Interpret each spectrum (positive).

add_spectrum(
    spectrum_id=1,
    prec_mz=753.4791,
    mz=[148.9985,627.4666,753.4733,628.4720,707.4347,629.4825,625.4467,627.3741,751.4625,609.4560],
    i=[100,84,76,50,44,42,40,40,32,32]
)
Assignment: Neutral losses: C2H6O to 707.4347. No formula scored well. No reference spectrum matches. tR 11.1 min.

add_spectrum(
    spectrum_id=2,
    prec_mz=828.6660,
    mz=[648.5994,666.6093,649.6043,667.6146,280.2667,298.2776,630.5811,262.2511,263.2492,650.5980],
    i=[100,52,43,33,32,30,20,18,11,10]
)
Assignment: Neutral losses: C6H10O5 to 666.6093, C6H12O6 to 648.5994. No formula scored well. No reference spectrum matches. tR 11.1 min.

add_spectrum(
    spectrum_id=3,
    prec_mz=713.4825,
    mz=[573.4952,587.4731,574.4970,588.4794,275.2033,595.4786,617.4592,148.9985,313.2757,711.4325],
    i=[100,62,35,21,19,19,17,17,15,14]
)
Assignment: No formula scored well. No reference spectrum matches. tR 11.1 min.

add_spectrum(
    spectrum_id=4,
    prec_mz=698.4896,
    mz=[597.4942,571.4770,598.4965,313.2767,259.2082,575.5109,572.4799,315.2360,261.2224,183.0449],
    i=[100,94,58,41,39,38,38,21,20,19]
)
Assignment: No formula scored well. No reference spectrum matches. tR 11.2 min.

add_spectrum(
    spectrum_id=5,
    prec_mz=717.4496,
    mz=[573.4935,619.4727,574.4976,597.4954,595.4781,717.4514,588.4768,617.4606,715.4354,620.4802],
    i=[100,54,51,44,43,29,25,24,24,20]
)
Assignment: Ion formula C39H67NaO8P+; adduct and structure open. tR 11.2 min.

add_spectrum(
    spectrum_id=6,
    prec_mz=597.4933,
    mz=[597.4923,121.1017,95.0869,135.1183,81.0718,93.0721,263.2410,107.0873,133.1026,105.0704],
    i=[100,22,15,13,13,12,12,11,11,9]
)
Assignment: Low-mass fragments fit 121.1017 C9H13+, 105.0704 C8H9+. No formula scored well. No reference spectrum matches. tR 11.3 min.

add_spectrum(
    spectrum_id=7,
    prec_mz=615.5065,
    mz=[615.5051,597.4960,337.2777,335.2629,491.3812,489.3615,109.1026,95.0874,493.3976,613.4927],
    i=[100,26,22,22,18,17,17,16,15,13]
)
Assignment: Neutral losses: H2O to 597.4960. No formula scored well. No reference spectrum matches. tR 11.3 min.

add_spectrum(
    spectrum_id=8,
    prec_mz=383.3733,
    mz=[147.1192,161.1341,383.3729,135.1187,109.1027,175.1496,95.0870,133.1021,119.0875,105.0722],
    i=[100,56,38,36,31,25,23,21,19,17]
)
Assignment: Low-mass fragments fit 133.1021 C10H13+. No formula scored well. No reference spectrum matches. tR 11.3 min.

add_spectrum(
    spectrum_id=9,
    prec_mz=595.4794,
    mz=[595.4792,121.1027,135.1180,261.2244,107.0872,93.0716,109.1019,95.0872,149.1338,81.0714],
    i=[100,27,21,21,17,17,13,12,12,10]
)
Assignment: Low-mass fragments fit 109.1019 C8H13+. No formula scored well. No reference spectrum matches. tR 11.4 min.

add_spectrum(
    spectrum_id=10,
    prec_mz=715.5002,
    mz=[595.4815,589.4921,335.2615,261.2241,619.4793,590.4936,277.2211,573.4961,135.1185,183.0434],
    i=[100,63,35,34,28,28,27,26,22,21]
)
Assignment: No formula scored well. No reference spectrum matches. tR 11.5 min.

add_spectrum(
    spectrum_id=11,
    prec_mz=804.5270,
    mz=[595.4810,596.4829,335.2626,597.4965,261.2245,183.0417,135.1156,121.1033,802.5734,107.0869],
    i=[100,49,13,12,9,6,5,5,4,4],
    label=["","","C24H33N+•","","","","","","",""]
)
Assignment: Tentative composition C45H74NO11+. Estimated probability 0.55. tR 11.6 min.

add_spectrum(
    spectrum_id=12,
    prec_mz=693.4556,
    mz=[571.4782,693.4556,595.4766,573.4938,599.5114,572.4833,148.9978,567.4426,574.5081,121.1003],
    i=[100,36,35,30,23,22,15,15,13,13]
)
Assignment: Neutral losses: H3PO4 to 595.4766. No formula scored well. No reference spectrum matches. tR 11.9 min.

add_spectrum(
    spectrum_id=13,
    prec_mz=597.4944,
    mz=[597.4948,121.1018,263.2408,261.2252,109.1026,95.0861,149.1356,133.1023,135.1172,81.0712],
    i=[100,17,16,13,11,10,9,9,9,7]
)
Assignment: Low-mass fragments fit 135.1172 C10H15+, 121.1018 C9H13+, 95.0861 C7H11+. No formula scored well. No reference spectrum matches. tR 12.4 min.

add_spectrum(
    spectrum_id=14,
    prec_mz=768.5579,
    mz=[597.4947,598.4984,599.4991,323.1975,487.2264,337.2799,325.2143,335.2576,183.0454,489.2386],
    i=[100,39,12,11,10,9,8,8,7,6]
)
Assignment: Tentative composition C43H79NO8P+. tR 12.4 min.

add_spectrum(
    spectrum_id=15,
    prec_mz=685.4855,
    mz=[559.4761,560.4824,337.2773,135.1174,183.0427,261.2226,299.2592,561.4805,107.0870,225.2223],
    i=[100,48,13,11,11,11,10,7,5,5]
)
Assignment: Ion formula C38H70O8P+; adduct and structure open. tR 12.5 min.

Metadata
Source given for the study: food metagenome
Instrument: maXis
Sample metadata: material: Kohlrabi_raw; setting: solid material, frozen; food category: food_source_plant; method: C18 reverse phase UHPLC, ESI positive, Bruker maXis impact HD; extract: ethanol-water (19:1)
Study: GFOP - Food - Beverage - Data set 1
Keywords: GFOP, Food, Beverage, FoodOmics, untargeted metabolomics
